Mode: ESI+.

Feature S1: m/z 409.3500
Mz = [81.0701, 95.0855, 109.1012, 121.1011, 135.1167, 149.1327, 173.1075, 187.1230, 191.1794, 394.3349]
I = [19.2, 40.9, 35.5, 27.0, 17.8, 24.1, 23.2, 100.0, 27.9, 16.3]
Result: Small ions: 149.1327 C11H17+, 109.1012 C8H13+, 95.0855 C7H11+, 81.0701 C6H9+. It comes off at 450 s.

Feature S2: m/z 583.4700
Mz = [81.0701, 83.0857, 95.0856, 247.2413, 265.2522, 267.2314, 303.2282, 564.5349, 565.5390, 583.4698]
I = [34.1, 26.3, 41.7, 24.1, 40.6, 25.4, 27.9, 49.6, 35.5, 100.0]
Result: Small ions: 95.0856 C7H11+, 83.0857 C6H11+, 81.0701 C6H9+. It comes off at 450 s.

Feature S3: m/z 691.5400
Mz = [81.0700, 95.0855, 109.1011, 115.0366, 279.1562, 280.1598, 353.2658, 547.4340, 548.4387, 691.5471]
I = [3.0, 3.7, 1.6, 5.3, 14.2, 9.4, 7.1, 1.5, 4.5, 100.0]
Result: Small ions: 109.1011 C8H13+, 95.0855 C7H11+, 81.0700 C6H9+. It comes off at 448 s.

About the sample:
Source: Homo sapiens
MS platform: Q Exactive
Preparation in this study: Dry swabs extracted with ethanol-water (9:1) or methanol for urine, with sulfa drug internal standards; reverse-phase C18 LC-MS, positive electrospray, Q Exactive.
Sample: method: C18 positive ESI, Q Exactive; material: feces; extract: ethanol-water (9:1); clinical group: healthy
Project: Amerindians UrbanizationGradient
